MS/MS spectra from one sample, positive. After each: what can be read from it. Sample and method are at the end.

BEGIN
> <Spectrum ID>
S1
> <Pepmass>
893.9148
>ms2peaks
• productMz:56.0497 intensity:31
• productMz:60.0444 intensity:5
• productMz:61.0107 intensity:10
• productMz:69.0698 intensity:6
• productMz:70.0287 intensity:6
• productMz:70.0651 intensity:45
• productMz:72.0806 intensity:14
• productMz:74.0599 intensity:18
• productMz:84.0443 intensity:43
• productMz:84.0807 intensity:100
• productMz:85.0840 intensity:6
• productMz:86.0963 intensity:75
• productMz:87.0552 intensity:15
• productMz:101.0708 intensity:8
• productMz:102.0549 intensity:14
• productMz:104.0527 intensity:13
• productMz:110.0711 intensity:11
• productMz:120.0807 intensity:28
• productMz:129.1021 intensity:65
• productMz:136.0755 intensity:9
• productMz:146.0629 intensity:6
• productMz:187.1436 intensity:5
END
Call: Low-mass fragments fit 136.0755 C8H10NO+, 129.1021 C6H13N2O+, 120.0807 C8H10N+, 110.0711 C5H8N3+, 102.0549 C4H8NO2+, 101.0708 C4H9N2O+, 87.0552 C3H7N2O+, 86.0963 C5H12N+, 84.0807 C5H10N+, 84.0443 C4H6NO+, 74.0599 C3H8NO+, 72.0806 C4H10N+, 70.0651 C4H8N+, 70.0287 C3H4NO+, 69.0698 C5H9+, 60.0444 C2H6NO+, 56.0497 C3H6N+. Often a marker: 120.0807 (phenylalanine immonium), 86.0963 (leucine or isoleucine immonium), 84.0807 (lysine or pipecolate immonium); isomers are possible. No formula scored well. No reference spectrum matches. RT 280 s.

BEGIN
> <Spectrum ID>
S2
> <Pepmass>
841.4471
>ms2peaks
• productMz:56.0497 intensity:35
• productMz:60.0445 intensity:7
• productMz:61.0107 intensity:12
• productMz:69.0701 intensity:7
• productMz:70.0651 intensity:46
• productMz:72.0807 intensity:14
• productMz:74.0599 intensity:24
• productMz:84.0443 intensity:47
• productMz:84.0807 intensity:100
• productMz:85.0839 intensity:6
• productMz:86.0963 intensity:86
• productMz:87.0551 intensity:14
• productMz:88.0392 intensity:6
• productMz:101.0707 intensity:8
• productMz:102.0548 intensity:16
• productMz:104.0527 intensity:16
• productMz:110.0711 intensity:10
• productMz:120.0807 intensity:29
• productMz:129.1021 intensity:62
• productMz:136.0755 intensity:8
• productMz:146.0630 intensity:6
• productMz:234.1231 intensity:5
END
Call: Low-mass fragments fit 136.0755 C8H10NO+, 129.1021 C6H13N2O+, 120.0807 C8H10N+, 110.0711 C5H8N3+, 102.0548 C4H8NO2+, 101.0707 C4H9N2O+, 88.0392 C3H6NO2+, 87.0551 C3H7N2O+, 86.0963 C5H12N+, 84.0807 C5H10N+, 84.0443 C4H6NO+, 74.0599 C3H8NO+, 72.0807 C4H10N+, 70.0651 C4H8N+, 69.0701 C5H9+, 60.0445 C2H6NO+, 56.0497 C3H6N+. Often a marker: 120.0807 (phenylalanine immonium), 86.0963 (leucine or isoleucine immonium), 84.0807 (lysine or pipecolate immonium); isomers are possible. No formula scored well. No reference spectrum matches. RT 281 s.

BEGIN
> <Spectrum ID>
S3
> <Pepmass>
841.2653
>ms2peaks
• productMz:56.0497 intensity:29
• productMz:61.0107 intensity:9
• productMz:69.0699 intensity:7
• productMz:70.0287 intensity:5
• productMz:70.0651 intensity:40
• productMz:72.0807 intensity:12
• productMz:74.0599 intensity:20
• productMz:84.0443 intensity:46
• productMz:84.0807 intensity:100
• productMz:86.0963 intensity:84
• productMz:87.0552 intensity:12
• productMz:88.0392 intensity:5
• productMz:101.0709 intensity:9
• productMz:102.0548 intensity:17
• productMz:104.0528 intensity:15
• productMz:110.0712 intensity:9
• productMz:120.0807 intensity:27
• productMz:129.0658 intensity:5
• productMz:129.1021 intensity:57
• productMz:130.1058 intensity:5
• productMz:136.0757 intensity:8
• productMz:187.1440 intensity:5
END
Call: Low-mass fragments fit 136.0757 C8H10NO+, 129.1021 C6H13N2O+, 120.0807 C8H10N+, 110.0712 C5H8N3+, 102.0548 C4H8NO2+, 101.0709 C4H9N2O+, 87.0552 C3H7N2O+, 86.0963 C5H12N+, 84.0807 C5H10N+, 84.0443 C4H6NO+, 74.0599 C3H8NO+, 72.0807 C4H10N+, 70.0651 C4H8N+, 69.0699 C5H9+, 56.0497 C3H6N+. Often a marker: 120.0807 (phenylalanine immonium), 86.0963 (leucine or isoleucine immonium), 84.0807 (lysine or pipecolate immonium); isomers are possible. No formula scored well. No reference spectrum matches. RT 281 s.

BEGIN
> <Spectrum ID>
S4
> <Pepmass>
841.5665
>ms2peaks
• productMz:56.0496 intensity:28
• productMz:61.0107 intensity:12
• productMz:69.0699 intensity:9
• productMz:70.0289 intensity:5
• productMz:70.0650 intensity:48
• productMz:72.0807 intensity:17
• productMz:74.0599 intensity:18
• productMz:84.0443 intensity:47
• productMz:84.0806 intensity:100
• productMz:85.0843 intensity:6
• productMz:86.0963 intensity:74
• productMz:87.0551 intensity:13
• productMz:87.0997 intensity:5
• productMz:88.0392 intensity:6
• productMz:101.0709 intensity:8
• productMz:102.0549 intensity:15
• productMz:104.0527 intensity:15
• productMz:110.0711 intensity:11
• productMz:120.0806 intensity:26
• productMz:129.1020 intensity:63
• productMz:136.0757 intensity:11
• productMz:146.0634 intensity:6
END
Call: Low-mass fragments fit 136.0757 C8H10NO+, 129.1020 C6H13N2O+, 120.0806 C8H10N+, 110.0711 C5H8N3+, 102.0549 C4H8NO2+, 101.0709 C4H9N2O+, 88.0392 C3H6NO2+, 87.0551 C3H7N2O+, 86.0963 C5H12N+, 84.0806 C5H10N+, 84.0443 C4H6NO+, 74.0599 C3H8NO+, 72.0807 C4H10N+, 70.0650 C4H8N+, 70.0289 C3H4NO+, 69.0699 C5H9+, 56.0496 C3H6N+. Often a marker: 120.0806 (phenylalanine immonium), 86.0963 (leucine or isoleucine immonium), 84.0806 (lysine or pipecolate immonium); isomers are possible. No formula scored well. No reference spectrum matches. RT 281 s.

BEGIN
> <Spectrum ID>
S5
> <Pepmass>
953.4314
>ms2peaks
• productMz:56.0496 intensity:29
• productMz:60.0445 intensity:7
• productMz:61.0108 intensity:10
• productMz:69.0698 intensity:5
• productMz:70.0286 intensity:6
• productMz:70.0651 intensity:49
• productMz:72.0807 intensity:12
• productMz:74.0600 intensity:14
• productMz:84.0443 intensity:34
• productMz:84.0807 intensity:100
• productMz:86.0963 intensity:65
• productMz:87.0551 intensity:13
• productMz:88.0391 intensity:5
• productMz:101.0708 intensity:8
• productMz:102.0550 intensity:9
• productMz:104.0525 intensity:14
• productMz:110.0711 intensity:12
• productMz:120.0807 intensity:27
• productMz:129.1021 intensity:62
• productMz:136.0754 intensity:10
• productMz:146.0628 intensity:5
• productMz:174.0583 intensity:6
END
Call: Low-mass fragments fit 136.0754 C8H10NO+, 129.1021 C6H13N2O+, 120.0807 C8H10N+, 110.0711 C5H8N3+, 102.0550 C4H8NO2+, 101.0708 C4H9N2O+, 87.0551 C3H7N2O+, 86.0963 C5H12N+, 84.0807 C5H10N+, 84.0443 C4H6NO+, 74.0600 C3H8NO+, 72.0807 C4H10N+, 70.0651 C4H8N+, 70.0286 C3H4NO+, 60.0445 C2H6NO+, 56.0496 C3H6N+. Often a marker: 120.0807 (phenylalanine immonium), 86.0963 (leucine or isoleucine immonium), 84.0807 (lysine or pipecolate immonium); isomers are possible. No formula scored well. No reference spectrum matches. RT 282 s.

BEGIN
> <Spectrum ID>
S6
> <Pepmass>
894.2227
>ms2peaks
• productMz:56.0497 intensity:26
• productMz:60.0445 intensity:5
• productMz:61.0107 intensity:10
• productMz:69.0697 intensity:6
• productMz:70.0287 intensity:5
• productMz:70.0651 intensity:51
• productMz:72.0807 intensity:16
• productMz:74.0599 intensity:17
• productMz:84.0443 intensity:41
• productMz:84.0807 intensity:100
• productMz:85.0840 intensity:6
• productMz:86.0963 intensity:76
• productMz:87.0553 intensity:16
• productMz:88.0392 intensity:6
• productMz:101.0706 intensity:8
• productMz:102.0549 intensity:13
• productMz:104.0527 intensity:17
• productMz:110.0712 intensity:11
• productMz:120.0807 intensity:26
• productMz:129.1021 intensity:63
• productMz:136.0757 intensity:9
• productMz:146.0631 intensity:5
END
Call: Low-mass fragments fit 136.0757 C8H10NO+, 129.1021 C6H13N2O+, 120.0807 C8H10N+, 110.0712 C5H8N3+, 102.0549 C4H8NO2+, 101.0706 C4H9N2O+, 88.0392 C3H6NO2+, 87.0553 C3H7N2O+, 86.0963 C5H12N+, 84.0807 C5H10N+, 84.0443 C4H6NO+, 74.0599 C3H8NO+, 72.0807 C4H10N+, 70.0651 C4H8N+, 70.0287 C3H4NO+, 69.0697 C5H9+, 60.0445 C2H6NO+, 56.0497 C3H6N+. Often a marker: 120.0807 (phenylalanine immonium), 86.0963 (leucine or isoleucine immonium), 84.0807 (lysine or pipecolate immonium); isomers are possible. No formula scored well. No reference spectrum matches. RT 283 s.

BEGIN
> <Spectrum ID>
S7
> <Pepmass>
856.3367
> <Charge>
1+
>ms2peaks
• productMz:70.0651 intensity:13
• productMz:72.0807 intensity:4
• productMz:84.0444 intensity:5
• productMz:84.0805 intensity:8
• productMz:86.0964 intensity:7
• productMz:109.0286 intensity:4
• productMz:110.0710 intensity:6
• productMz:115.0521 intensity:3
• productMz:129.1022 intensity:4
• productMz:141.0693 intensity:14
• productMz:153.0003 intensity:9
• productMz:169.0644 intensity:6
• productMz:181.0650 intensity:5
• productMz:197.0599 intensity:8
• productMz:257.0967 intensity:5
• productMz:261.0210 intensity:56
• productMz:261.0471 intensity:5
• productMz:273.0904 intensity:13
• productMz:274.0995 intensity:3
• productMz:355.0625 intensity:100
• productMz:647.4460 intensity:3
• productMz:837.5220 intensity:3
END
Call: Low-mass fragments fit 141.0693 C11H9+, 110.0710 C5H8N3+, 86.0964 C5H12N+, 84.0805 C5H10N+, 70.0651 C4H8N+. No formula scored well. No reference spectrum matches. RT 284 s.

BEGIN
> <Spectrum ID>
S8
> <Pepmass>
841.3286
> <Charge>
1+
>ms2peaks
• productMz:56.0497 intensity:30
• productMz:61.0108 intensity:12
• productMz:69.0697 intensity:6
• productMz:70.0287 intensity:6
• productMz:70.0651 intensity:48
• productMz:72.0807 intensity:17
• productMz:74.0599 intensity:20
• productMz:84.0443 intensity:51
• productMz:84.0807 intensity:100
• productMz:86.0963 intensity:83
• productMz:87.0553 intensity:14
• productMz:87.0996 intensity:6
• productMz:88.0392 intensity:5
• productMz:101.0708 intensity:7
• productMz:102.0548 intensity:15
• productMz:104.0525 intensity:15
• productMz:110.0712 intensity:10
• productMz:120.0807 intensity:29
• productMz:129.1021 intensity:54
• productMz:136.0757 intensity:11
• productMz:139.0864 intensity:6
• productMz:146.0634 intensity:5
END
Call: Low-mass fragments fit 139.0864 C7H11N2O+, 136.0757 C8H10NO+, 129.1021 C6H13N2O+, 120.0807 C8H10N+, 110.0712 C5H8N3+, 102.0548 C4H8NO2+, 101.0708 C4H9N2O+, 88.0392 C3H6NO2+, 87.0553 C3H7N2O+, 86.0963 C5H12N+, 84.0807 C5H10N+, 84.0443 C4H6NO+, 74.0599 C3H8NO+, 72.0807 C4H10N+, 70.0651 C4H8N+, 70.0287 C3H4NO+, 69.0697 C5H9+, 56.0497 C3H6N+. Often a marker: 120.0807 (phenylalanine immonium), 86.0963 (leucine or isoleucine immonium), 84.0807 (lysine or pipecolate immonium); isomers are possible. No formula scored well. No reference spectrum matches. RT 284 s.

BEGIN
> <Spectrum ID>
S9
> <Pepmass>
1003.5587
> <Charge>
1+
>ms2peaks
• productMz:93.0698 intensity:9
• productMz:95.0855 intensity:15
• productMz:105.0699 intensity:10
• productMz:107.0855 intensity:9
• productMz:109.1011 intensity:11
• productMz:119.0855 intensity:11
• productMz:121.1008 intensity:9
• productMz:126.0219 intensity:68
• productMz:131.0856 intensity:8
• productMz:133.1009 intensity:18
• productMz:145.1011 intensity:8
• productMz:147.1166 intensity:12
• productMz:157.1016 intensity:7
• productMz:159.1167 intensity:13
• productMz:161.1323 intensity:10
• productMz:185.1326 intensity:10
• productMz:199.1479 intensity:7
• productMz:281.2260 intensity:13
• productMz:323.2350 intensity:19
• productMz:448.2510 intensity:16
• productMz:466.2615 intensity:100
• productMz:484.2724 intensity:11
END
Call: Tentative composition C50H87N2O14S2+. Class: Steroids and steroid derivatives. RT 285 s.
Peaks: 484.2724 C25H42NO6S+; 466.2615 C25H40NO5S+; 448.2510 C25H38NO4S+; 323.2350 C15H35N2O3S+; 281.2260 C21H29+; 199.1479 C15H19+; 185.1326 C14H17+; 161.1323 C12H17+; 159.1167 C12H15+; 157.1016 C12H13+; 147.1166 C11H15+; 145.1011 C11H13+; 133.1009 C10H13+; 131.0856 C10H11+; 126.0219 C2H8NO3S+; 121.1008 C9H13+; 119.0855 C9H11+; 109.1011 C8H13+; 107.0855 C8H11+; 105.0699 C8H9+; 95.0855 C7H11+; 93.0698 C7H9+
Ranked candidates for C25H43NO7S [2M+H]+: CC(CC(=O)NCCS(=O)(=O)O)C1CCC2C3C(O)C(O)C4CC(O)CCC4(C)C3CCC12C (in silico), p=0.17; CC12CCC(O)CC1CC(O)C1C2CC(O)C2(C)C(CCCC(=O)NCCS(=O)(=O)O)CCC12, p=0.04; other, p=0.79

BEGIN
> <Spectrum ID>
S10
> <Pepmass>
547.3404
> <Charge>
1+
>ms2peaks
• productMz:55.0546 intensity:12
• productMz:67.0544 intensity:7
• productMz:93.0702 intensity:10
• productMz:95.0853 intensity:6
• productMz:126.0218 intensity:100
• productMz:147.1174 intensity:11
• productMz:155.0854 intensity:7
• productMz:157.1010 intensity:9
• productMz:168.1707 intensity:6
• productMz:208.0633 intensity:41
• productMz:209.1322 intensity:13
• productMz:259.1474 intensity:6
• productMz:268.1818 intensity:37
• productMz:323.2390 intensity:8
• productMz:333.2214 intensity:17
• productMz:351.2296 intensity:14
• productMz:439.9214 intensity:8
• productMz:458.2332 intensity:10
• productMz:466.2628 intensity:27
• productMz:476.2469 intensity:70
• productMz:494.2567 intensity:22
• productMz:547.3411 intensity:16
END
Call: Tentative composition C27H51N2O7S+. This ion alone may not settle the call. RT 285 s.
Peaks: 547.3411 C27H51N2O7S+ precursor; 466.2628 C25H40NO5S+; 351.2296 C16H35N2O4S+; 333.2214 C16H33N2O3S+; 323.2390 C20H35OS+; 268.1818 C19H24O+•; 208.0633 C7H14NO4S+; 157.1010 C12H13+; 155.0854 C12H11+; 147.1174 C11H15+; 126.0218 C2H8NO3S+; 95.0853 C7H11+; 93.0702 C7H9+; 67.0544 C5H7+; 55.0546 C4H7+

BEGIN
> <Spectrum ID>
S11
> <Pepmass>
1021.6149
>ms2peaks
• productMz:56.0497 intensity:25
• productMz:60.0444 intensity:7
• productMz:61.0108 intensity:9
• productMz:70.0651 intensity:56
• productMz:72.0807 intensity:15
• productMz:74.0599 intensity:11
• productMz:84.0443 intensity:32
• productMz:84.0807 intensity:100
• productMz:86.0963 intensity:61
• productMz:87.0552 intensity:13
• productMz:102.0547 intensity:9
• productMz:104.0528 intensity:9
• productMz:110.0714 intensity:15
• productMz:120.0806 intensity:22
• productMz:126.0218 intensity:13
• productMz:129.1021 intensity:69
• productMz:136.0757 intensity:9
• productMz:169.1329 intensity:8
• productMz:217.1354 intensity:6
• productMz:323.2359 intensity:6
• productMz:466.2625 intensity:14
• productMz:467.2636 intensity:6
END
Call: Low-mass fragments fit 136.0757 C8H10NO+, 129.1021 C6H13N2O+, 120.0806 C8H10N+, 102.0547 C4H8NO2+, 87.0552 C3H7N2O+, 86.0963 C5H12N+, 84.0807 C5H10N+, 84.0443 C4H6NO+, 74.0599 C3H8NO+, 72.0807 C4H10N+, 70.0651 C4H8N+, 60.0444 C2H6NO+, 56.0497 C3H6N+. Often a marker: 120.0806 (phenylalanine immonium), 86.0963 (leucine or isoleucine immonium), 84.0807 (lysine or pipecolate immonium); isomers are possible. No formula scored well. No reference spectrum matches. RT 285 s.

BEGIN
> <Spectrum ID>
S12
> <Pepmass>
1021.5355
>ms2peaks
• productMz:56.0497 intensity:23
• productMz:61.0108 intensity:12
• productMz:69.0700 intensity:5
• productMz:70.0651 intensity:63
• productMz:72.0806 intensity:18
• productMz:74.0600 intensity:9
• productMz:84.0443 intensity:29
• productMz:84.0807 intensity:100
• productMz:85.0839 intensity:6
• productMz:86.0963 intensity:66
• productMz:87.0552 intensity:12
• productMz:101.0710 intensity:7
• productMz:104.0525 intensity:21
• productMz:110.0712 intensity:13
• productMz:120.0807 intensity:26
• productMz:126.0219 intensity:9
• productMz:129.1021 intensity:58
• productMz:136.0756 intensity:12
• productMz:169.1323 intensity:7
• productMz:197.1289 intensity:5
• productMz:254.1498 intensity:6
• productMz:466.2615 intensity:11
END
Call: Low-mass fragments fit 136.0756 C8H10NO+, 129.1021 C6H13N2O+, 120.0807 C8H10N+, 110.0712 C5H8N3+, 101.0710 C4H9N2O+, 87.0552 C3H7N2O+, 86.0963 C5H12N+, 84.0807 C5H10N+, 84.0443 C4H6NO+, 74.0600 C3H8NO+, 72.0806 C4H10N+, 70.0651 C4H8N+, 69.0700 C5H9+, 56.0497 C3H6N+. Often a marker: 120.0807 (phenylalanine immonium), 86.0963 (leucine or isoleucine immonium), 84.0807 (lysine or pipecolate immonium); isomers are possible. No formula scored well. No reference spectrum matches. RT 286 s.

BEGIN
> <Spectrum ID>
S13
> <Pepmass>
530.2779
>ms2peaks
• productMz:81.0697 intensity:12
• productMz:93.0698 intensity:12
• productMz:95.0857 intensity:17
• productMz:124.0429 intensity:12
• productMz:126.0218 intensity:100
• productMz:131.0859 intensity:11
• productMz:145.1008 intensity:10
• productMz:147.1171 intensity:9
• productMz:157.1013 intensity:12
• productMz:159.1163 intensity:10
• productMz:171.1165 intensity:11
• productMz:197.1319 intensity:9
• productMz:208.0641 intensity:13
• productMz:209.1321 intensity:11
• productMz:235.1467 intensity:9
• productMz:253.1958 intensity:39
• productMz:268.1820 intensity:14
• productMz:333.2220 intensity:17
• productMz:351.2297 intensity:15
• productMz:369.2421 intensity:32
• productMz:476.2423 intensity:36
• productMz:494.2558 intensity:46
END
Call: Ion C26H44NO8S+, likely [M+H]+ of C26H43NO8S; structure open. Class: Steroids and steroid derivatives. RT 288 s.
Peaks: 494.2558 C26H40NO6S+; 476.2423 C23H40O8S+•; 369.2421 C24H33O3+; 333.2220 C24H29O+; 268.1820 C19H24O+•; 253.1958 C19H25+; 209.1321 C16H17+; 208.0641 C7H14NO4S+; 197.1319 C15H17+; 171.1165 C13H15+; 159.1163 C12H15+; 157.1013 C12H13+; 147.1171 C11H15+; 145.1008 C11H13+; 131.0859 C10H11+; 126.0218 C2H8NO3S+; 124.0429 C3H10NO2S+; 95.0857 C7H11+; 93.0698 C7H9+; 81.0697 C6H9+
Ranked candidates for C26H43NO8S [M+H]+: CC(C=CC(=O)NCCS(=O)(=O)O)C1CCC2C3C(O)C(O)C4CC(O)CCC4(C)C3CC(O)C12C, p=0.10; other, p=0.90

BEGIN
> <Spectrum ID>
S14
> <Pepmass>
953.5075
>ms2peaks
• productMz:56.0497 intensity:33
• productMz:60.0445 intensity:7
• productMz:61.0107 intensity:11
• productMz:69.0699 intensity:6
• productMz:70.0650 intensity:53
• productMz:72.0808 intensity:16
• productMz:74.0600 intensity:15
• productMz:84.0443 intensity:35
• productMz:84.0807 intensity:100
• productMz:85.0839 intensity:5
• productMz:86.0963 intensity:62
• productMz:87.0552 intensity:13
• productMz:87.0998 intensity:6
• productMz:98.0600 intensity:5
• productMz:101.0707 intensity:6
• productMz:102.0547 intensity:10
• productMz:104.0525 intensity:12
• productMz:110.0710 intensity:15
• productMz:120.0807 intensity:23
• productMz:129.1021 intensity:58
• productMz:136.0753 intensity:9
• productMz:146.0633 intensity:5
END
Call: Tentative composition C44H70N10NaO12+. This ion alone may not settle the call. RT 289 s.
Peaks: 136.0753 C8H10NO+; 129.1021 C6H13N2O+; 120.0807 C8H10N+; 110.0710 C5H8N3+; 102.0547 C4H8NO2+; 101.0707 C4H9N2O+; 98.0600 C5H8NO+; 87.0552 C3H7N2O+; 86.0963 C5H12N+; 84.0807 C5H10N+; 84.0443 C4H6NO+; 74.0600 C3H8NO+; 72.0808 C4H10N+; 70.0650 C4H8N+; 69.0699 C5H9+; 60.0445 C2H6NO+; 56.0497 C3H6N+

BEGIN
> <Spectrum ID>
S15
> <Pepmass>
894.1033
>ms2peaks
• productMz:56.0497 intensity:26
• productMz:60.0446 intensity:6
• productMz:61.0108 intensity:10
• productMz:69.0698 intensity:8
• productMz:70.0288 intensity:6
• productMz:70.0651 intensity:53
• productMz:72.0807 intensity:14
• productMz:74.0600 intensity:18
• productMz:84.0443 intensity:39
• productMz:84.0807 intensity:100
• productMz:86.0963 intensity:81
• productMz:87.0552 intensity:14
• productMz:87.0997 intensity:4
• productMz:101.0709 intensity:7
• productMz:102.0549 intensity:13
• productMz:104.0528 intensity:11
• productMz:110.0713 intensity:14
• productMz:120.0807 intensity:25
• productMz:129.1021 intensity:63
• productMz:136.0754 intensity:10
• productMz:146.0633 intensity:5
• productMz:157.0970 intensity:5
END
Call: Low-mass fragments fit 136.0754 C8H10NO+, 129.1021 C6H13N2O+, 120.0807 C8H10N+, 110.0713 C5H8N3+, 102.0549 C4H8NO2+, 101.0709 C4H9N2O+, 87.0552 C3H7N2O+, 86.0963 C5H12N+, 84.0807 C5H10N+, 84.0443 C4H6NO+, 74.0600 C3H8NO+, 72.0807 C4H10N+, 70.0651 C4H8N+, 70.0288 C3H4NO+, 69.0698 C5H9+, 60.0446 C2H6NO+, 56.0497 C3H6N+. Often a marker: 120.0807 (phenylalanine immonium), 86.0963 (leucine or isoleucine immonium), 84.0807 (lysine or pipecolate immonium); isomers are possible. No formula scored well. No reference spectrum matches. RT 289 s.

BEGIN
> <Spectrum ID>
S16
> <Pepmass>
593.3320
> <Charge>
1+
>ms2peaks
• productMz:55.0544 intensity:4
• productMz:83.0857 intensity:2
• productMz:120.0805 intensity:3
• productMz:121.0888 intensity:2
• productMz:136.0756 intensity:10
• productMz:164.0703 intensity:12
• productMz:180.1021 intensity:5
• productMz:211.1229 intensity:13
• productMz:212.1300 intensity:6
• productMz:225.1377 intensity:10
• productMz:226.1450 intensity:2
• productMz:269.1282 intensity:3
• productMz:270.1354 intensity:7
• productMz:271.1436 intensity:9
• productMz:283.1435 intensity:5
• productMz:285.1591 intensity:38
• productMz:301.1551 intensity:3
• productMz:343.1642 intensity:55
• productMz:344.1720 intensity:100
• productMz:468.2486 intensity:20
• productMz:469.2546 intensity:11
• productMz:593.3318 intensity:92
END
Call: Ion C33H45N4O6+, likely [M+H]+ of C33H44N4O6; structure open. Class: Tetrapyrroles and derivatives. RT 291 s.
Peaks: 593.3318 C33H45N4O6+ precursor; 469.2546 C26H35N3O5+•; 468.2486 C26H34N3O5+; 344.1720 C19H24N2O4+•; 343.1642 C19H23N2O4+; 285.1591 C17H21N2O2+; 283.1435 C17H19N2O2+; 271.1436 C16H19N2O2+; 225.1377 C15H17N2+; 211.1229 C14H15N2+; 180.1021 C10H14NO2+; 164.0703 C9H10NO2+; 136.0756 C8H10NO+
Ranked candidates for C33H44N4O6 [M+H]+: CCC1=C(C)C(CC2=NC(=Cc3[nH]c(CC4NC(=O)C(C)C4CC)c(C)c3CCC(=O)O)C(CCC(=O)O)=C2C)NC1=O (in silico), p=0.17; other, p=0.83

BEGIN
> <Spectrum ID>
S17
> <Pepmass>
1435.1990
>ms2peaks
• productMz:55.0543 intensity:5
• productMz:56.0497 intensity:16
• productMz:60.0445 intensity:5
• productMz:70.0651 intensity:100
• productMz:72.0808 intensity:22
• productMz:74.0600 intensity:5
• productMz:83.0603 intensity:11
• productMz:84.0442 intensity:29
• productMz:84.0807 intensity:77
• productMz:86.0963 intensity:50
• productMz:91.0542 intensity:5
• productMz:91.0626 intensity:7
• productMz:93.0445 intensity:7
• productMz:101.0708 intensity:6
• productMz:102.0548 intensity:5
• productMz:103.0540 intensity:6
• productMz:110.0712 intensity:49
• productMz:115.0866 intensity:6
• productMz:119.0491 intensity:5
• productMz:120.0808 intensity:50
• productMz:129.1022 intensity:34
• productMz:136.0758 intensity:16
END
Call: Low-mass fragments fit 136.0758 C8H10NO+, 129.1022 C6H13N2O+, 120.0808 C8H10N+, 115.0866 C5H11N2O+, 110.0712 C5H8N3+, 103.0540 C8H7+, 102.0548 C4H8NO2+, 101.0708 C4H9N2O+, 93.0445 C5H5N2+, 91.0542 C7H7+, 86.0963 C5H12N+, 84.0807 C5H10N+, 84.0442 C4H6NO+, 83.0603 C4H7N2+, 74.0600 C3H8NO+, 72.0808 C4H10N+, 70.0651 C4H8N+, 56.0497 C3H6N+. Often a marker: 136.0758 (tyrosine immonium), 120.0808 (phenylalanine immonium), 110.0712 (histidine immonium); isomers are possible. No formula scored well. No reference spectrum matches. RT 294 s.

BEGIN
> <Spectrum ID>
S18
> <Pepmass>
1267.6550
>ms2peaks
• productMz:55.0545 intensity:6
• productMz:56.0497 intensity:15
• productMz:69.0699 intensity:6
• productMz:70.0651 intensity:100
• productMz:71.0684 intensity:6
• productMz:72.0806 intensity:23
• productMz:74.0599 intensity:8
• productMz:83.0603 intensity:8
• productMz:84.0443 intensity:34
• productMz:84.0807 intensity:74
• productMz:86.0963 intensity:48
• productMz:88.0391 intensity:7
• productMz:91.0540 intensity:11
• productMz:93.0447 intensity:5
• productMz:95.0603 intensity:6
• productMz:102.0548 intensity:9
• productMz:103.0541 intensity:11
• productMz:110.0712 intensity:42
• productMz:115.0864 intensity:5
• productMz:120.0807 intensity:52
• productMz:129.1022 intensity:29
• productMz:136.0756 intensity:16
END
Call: Low-mass fragments fit 136.0756 C8H10NO+, 129.1022 C6H13N2O+, 120.0807 C8H10N+, 110.0712 C5H8N3+, 103.0541 C8H7+, 102.0548 C4H8NO2+, 95.0603 C5H7N2+, 93.0447 C5H5N2+, 91.0540 C7H7+, 88.0391 C3H6NO2+, 86.0963 C5H12N+, 84.0807 C5H10N+, 84.0443 C4H6NO+, 83.0603 C4H7N2+, 74.0599 C3H8NO+, 72.0806 C4H10N+, 70.0651 C4H8N+, 69.0699 C5H9+, 56.0497 C3H6N+, 55.0545 C4H7+. Often a marker: 136.0756 (tyrosine immonium), 120.0807 (phenylalanine immonium), 110.0712 (histidine immonium); isomers are possible. No formula scored well. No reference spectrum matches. RT 294 s.

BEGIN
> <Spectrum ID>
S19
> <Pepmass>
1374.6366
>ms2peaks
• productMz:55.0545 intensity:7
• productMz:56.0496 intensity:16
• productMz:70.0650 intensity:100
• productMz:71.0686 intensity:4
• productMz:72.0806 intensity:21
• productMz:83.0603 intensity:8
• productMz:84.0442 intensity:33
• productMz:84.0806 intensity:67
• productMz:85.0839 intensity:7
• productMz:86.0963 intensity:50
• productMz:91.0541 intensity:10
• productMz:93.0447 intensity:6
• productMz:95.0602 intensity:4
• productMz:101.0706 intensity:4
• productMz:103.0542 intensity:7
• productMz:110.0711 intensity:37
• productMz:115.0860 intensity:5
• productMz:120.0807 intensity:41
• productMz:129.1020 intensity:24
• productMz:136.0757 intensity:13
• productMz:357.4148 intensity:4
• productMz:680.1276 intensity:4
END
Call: Low-mass fragments fit 136.0757 C8H10NO+, 129.1020 C6H13N2O+, 120.0807 C8H10N+, 110.0711 C5H8N3+, 103.0542 C8H7+, 93.0447 C5H5N2+, 91.0541 C7H7+, 86.0963 C5H12N+, 84.0806 C5H10N+, 84.0442 C4H6NO+, 83.0603 C4H7N2+, 72.0806 C4H10N+, 70.0650 C4H8N+, 56.0496 C3H6N+, 55.0545 C4H7+. Often a marker: 120.0807 (phenylalanine immonium), 110.0711 (histidine immonium), 86.0963 (leucine or isoleucine immonium); isomers are possible. No formula scored well. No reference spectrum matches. RT 295 s.

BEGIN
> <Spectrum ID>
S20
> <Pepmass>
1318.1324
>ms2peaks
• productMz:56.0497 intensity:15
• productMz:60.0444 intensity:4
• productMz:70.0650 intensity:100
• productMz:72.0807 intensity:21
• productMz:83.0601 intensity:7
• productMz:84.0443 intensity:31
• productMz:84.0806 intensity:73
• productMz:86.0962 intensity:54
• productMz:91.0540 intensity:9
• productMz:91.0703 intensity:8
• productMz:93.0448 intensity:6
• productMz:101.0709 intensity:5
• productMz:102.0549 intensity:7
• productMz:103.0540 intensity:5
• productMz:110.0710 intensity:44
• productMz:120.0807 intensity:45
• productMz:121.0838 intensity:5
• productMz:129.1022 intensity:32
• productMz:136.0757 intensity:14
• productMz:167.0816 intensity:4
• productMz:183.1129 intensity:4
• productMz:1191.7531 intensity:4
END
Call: Low-mass fragments fit 136.0757 C8H10NO+, 129.1022 C6H13N2O+, 120.0807 C8H10N+, 110.0710 C5H8N3+, 103.0540 C8H7+, 102.0549 C4H8NO2+, 101.0709 C4H9N2O+, 93.0448 C5H5N2+, 91.0540 C7H7+, 86.0962 C5H12N+, 84.0806 C5H10N+, 84.0443 C4H6NO+, 83.0601 C4H7N2+, 72.0807 C4H10N+, 70.0650 C4H8N+, 56.0497 C3H6N+. Often a marker: 120.0807 (phenylalanine immonium), 110.0710 (histidine immonium), 86.0962 (leucine or isoleucine immonium); isomers are possible. No formula scored well. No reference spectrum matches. RT 296 s.

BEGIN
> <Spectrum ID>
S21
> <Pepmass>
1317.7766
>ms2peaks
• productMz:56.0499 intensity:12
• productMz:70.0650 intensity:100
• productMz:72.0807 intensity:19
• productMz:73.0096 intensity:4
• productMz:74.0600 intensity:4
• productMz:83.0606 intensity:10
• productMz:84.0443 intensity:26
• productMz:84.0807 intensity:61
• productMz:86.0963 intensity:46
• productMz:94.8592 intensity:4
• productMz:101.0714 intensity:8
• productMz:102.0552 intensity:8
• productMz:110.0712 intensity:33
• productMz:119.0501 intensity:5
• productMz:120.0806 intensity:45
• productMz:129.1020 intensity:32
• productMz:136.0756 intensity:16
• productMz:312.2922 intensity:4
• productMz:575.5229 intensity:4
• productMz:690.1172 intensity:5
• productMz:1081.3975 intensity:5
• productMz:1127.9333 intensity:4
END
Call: Tentative composition C66H103N14O14+. What was isolated is the M+2 isotope of that ion. RT 296 s.

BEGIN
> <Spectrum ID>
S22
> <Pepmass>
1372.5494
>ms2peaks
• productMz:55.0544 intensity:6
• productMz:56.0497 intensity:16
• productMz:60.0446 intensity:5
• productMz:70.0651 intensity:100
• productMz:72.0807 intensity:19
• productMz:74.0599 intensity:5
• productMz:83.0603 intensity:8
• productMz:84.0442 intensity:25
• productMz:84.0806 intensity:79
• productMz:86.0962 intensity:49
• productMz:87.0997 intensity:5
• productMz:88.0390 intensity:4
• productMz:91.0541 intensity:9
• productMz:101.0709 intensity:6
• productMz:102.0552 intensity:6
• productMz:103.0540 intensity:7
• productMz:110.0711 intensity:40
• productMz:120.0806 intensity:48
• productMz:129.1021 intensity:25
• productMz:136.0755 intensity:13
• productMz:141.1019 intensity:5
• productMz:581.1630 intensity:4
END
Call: Low-mass fragments fit 136.0755 C8H10NO+, 129.1021 C6H13N2O+, 120.0806 C8H10N+, 110.0711 C5H8N3+, 103.0540 C8H7+, 102.0552 C4H8NO2+, 101.0709 C4H9N2O+, 91.0541 C7H7+, 86.0962 C5H12N+, 84.0806 C5H10N+, 84.0442 C4H6NO+, 83.0603 C4H7N2+, 72.0807 C4H10N+, 70.0651 C4H8N+, 56.0497 C3H6N+, 55.0544 C4H7+. Often a marker: 120.0806 (phenylalanine immonium), 110.0711 (histidine immonium), 86.0962 (leucine or isoleucine immonium); isomers are possible. No formula scored well. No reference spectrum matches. RT 297 s.

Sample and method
Sample origin: Mus musculus
Mass spectrometer: Q Exactive
Study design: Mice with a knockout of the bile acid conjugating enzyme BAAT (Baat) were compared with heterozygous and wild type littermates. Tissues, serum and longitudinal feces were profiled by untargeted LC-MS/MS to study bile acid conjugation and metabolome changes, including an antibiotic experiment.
Material: gallbladder
Extract: 70% methanol
Dataset: BAAT knockout mouse metabolome
Accession: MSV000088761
